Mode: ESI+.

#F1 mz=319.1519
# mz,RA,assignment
59.0496,11,C3H7O+
81.0701,11,C6H9+
85.0649,10,C5H9O+
93.0700,30,C7H9+
95.0492,39,C6H7O+
95.0857,16,C7H11+
97.0649,12,C6H9O+
99.0441,22,C5H7O2+
101.0598,10,C5H9O2+
107.0854,10,C8H11+
109.0650,13,C7H9O+
109.1013,10,C8H13+
111.0804,16,C7H11O+
123.0416,28,C5H8NaO2+
123.0808,12,C8H11O+
125.0962,16,C8H13O+
127.0752,10,C7H11O2+
157.0860,13,C8H13O3+
203.0679,100,C10H12NaO3+
204.0709,15,
261.1097,14,C13H18NaO4+
319.1518,61,C16H24NaO5+ (precursor)
What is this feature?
Ion formula probably C16H24NaO5+. Elutes at 169 s.

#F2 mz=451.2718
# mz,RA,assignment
71.0497,5,C4H7O+
95.0858,6,C7H11+
99.0445,6,C5H7O2+
107.0860,6,C8H11+
109.1018,5,C8H13+
123.0417,7,
125.0962,12,C8H13O+
183.1022,5,C10H15O3+
191.1062,5,C12H15O2+
225.1100,17,
245.1381,9,C12H21O5+
249.1479,8,C15H21O3+
251.1269,12,C14H19O4+
265.1422,5,C15H21O4+
309.1695,10,C17H25O5+
335.1827,50,
336.1863,8,
351.2176,6,C20H31O5+
377.1953,6,C21H29O6+
393.2254,20,C22H33O6+
415.2378,5,
451.2704,100,C25H39O7+ (precursor)
What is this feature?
Ion formula probably C25H39O7+. A better scan would help confirm this. Elutes at 171 s.

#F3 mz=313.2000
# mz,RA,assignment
59.0496,31,C3H7O+
69.0339,19,C4H5O+
71.0494,20,C4H7O+
81.0701,21,C6H9+
93.0700,23,C7H9+
95.0856,36,C7H11+
97.0285,25,C5H5O2+
97.1012,18,C7H13+
99.0441,31,C5H7O2+
107.0856,42,C8H11+
121.1012,21,C9H13+
123.0805,22,C8H11O+
125.0597,31,C7H9O2+
125.0962,77,C8H13O+
127.1117,16,C8H15O+
131.0494,21,C9H7O+
155.1068,16,C9H15O2+
209.1173,100,C12H17O3+
211.0754,24,
253.1221,27,
279.1949,20,
295.1889,22,C17H27O4+
Identity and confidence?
Likely formula C17H28O5 ([M+H]+, ion C17H29O5+). Elutes at 170 s.

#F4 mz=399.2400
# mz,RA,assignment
59.0497,4,C3H7O+
71.0495,6,C4H7O+
81.0699,3,C6H9+
93.0701,3,C7H9+
95.0855,3,C7H11+
97.0650,3,C6H9O+
99.0441,16,C5H7O2+
107.0855,4,C8H11+
109.0648,4,C7H9O+
109.1013,3,C8H13+
121.1016,3,C9H13+
123.0422,2,
123.0804,4,C8H11O+
125.0961,5,C8H13O+
133.1008,3,C10H13+
137.0964,2,C9H13O+
165.0913,4,C10H13O2+
183.1012,6,C10H15O3+
209.1170,3,C12H17O3+
345.2428,3,
365.1954,3,C20H29O6+
399.2360,100,C21H35O7+ (precursor)
Annotation?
Ion formula probably C21H35O7+. A better scan would help confirm this. Elutes at 171 s.

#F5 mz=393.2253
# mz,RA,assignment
55.0548,10,C4H7+
59.0497,34,C3H7O+
81.0702,9,C6H9+
83.0858,19,C6H11+
93.0699,10,C7H9+
95.0856,9,C7H11+
97.1013,13,C7H13+
99.0443,10,C5H7O2+
107.0855,12,C8H11+
111.0805,12,C7H11O+
123.0806,11,C8H11O+
125.0961,24,C8H13O+
149.0237,17,C8H5O3+
150.0270,11,
175.0965,14,C8H15O4+
176.1001,8,
217.1437,10,C11H21O4+
262.1185,38,
277.1401,12,
374.2269,17,
375.2176,8,C22H31O5+
393.2250,100,C22H33O6+ (precursor)
Best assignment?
Likely formula C22H32O6 ([M+H]+, ion C22H33O6+). A better scan would help confirm this. Elutes at 168 s.

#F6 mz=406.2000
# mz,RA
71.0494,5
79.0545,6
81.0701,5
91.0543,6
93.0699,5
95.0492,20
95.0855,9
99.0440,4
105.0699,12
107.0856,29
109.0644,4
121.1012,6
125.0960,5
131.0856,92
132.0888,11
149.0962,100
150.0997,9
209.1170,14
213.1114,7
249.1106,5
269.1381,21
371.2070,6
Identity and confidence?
Fragments with one fitting formula: 131.0856 C10H11+, 121.1012 C9H13+, 107.0856 C8H11+, 105.0699 C8H9+, 95.0855 C7H11+, 93.0699 C7H9+, 91.0543 C7H7+, 79.0545 C6H7+. No formula scored well. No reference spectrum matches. Elutes at 171 s.

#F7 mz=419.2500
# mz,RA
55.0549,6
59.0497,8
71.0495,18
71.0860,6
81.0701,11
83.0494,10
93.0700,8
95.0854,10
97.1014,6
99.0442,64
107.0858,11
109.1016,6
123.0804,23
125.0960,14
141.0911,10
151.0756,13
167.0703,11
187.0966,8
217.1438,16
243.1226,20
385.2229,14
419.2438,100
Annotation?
Fragments with one fitting formula: 109.1016 C8H13+, 107.0858 C8H11+, 97.1014 C7H13+, 95.0854 C7H11+, 93.0700 C7H9+, 81.0701 C6H9+, 71.0860 C5H11+, 59.0497 C3H7O+, 55.0549 C4H7+. No formula scored well. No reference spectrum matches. Elutes at 168 s.

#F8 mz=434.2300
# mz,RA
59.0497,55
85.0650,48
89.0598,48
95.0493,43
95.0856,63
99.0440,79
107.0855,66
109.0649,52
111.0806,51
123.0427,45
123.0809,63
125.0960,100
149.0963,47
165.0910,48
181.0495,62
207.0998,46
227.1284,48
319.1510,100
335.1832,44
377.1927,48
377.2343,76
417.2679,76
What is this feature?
Fragments with one fitting formula: 107.0855 C8H11+, 95.0856 C7H11+, 89.0598 C4H9O2+, 59.0497 C3H7O+. Possible markers: 89.0598 (polyethylene glycol unit). No formula scored well. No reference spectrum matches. Elutes at 172 s.

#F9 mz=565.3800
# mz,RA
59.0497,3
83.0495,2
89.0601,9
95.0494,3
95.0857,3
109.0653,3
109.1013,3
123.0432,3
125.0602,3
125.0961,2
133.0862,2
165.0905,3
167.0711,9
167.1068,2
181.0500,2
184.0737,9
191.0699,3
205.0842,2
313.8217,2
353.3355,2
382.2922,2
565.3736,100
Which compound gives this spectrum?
Fragments with one fitting formula: 109.1013 C8H13+, 95.0857 C7H11+, 89.0601 C4H9O2+, 59.0497 C3H7O+. Possible markers: 89.0601 (polyethylene glycol unit). No formula scored well. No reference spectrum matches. Elutes at 172 s.

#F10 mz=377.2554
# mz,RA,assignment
55.0548,29,C4H7+
59.0497,17,C3H7O+
67.0547,13,C5H7+
69.0703,10,C5H9+
79.0545,20,C6H7+
81.0701,19,C6H9+
83.0857,24,C6H11+
95.0856,15,C7H11+
97.1013,72,C7H13+
107.0856,36,C8H11+
109.0650,11,C7H9O+
109.1014,10,C8H13+
121.1010,10,C9H13+
125.0962,100,C8H13O+
143.1068,31,C8H15O2+
153.0913,10,C9H13O2+
155.1069,10,C9H15O2+
199.1326,16,C11H19O3+
217.1436,81,C11H21O4+
218.1467,10,
359.2438,77,C19H35O6+
360.2485,17,
What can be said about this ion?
Ion formula probably C19H37O7+. Elutes at 172 s.

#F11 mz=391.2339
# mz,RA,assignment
55.0548,20,C4H7+
71.0859,16,C5H11+
83.0857,61,C6H11+
97.1013,35,C7H13+
107.0857,17,C8H11+
111.0805,35,C7H11O+
125.0962,51,C8H13O+
129.0911,18,C7H13O2+
149.0235,100,C8H5O3+
175.0968,26,C8H15O4+
177.0887,16,
183.1015,20,C10H15O3+
189.1122,32,C9H17O4+
203.1280,16,C10H19O4+
213.1123,17,C11H17O4+
217.1433,16,C11H21O4+
227.1275,21,C12H19O4+
231.1227,18,C11H19O5+
245.1381,42,C12H21O5+
355.2120,18,C19H31O6+
373.2232,59,C19H33O7+
374.2275,15,
Annotation?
Ion formula probably C19H35O8+. Elutes at 170 s.

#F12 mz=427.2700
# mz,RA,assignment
59.0496,16,C3H7O+
71.0495,6,C4H7O+
81.0700,5,C6H9+
83.0493,7,C5H7O+
93.0700,5,C7H9+
95.0492,6,C6H7O+
95.0856,7,C7H11+
97.0649,4,C6H9O+
99.0442,12,C5H7O2+
107.0857,7,C8H11+
109.0649,5,C7H9O+
109.1013,5,C8H13+
111.0808,5,C7H11O+
119.0857,4,C9H11+
121.1014,5,C9H13+
123.0804,5,C8H11O+
125.0962,7,C8H13O+
127.0754,11,C7H11O2+
133.1011,4,C10H13+
153.0910,6,C9H13O2+
183.1016,7,C10H15O3+
427.2674,100,C21H40NaO7+ (precursor)
Annotation?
Ion formula probably C21H40NaO7+. Another ion of the same compound would help confirm this. Elutes at 170 s.

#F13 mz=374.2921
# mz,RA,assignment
55.0548,44,C4H7+
69.0703,20,C5H9+
71.0495,21,C4H7O+
79.0544,19,C6H7+
83.0858,100,C6H11+
93.0701,22,C7H9+
97.1013,52,C7H13+
99.0442,30,C5H7O2+
107.0857,43,C8H11+
111.0805,45,C7H11O+
125.0962,100,C8H13O+
127.1118,23,C8H15O+
143.1066,32,C8H15O2+
155.1067,27,C9H15O2+
157.0862,22,C8H13O3+
169.1226,26,C10H17O2+
175.0970,40,C8H15O4+
193.1591,26,C13H21O+
211.1692,39,C13H23O2+
275.2003,19,C18H27O2+
293.2106,56,C18H29O3+
311.2211,62,C18H31O4+
What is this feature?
Likely formula C20H36O5 ([M+NH4]+, ion C20H40NO5+). Elutes at 168 s.

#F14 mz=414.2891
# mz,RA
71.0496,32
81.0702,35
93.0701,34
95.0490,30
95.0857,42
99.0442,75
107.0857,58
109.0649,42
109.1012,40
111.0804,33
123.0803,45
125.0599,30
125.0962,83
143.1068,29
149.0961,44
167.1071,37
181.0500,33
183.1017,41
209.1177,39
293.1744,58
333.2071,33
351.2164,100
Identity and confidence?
Fragments with one fitting formula: 109.1012 C8H13+, 107.0857 C8H11+, 95.0857 C7H11+, 93.0701 C7H9+, 81.0702 C6H9+. No formula scored well. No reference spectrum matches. Elutes at 171 s.

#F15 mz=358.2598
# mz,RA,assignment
55.0548,52,C4H7+
67.0546,23,C5H7+
79.0545,39,C6H7+
81.0700,36,C6H9+
83.0493,25,C5H7O+
83.0858,39,C6H11+
95.0856,30,C7H11+
97.1013,88,C7H13+
99.0442,31,C5H7O2+
107.0856,59,C8H11+
125.0599,27,C7H9O2+
125.0962,100,C8H13O+
127.1118,23,C8H15O+
137.0598,69,C8H9O2+
143.1067,29,C8H15O2+
155.1067,22,C9H15O2+
177.0886,71,
183.1020,22,C10H15O3+
207.0992,25,
209.1174,77,
277.1797,26,C17H25O3+
295.1898,64,C17H27O4+
Identity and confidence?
Likely formula C19H32O5 ([M+NH4]+, ion C19H36NO5+). A better scan would help confirm this. Elutes at 171 s.

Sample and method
Organism: Homo sapiens
MS platform: Q Exactive
Time: day 7
Extract: ethanol-water (9:1)
Method: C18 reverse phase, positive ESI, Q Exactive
Material: arm skin swab
Keywords: SEED, untargeted metabolomics, fecal
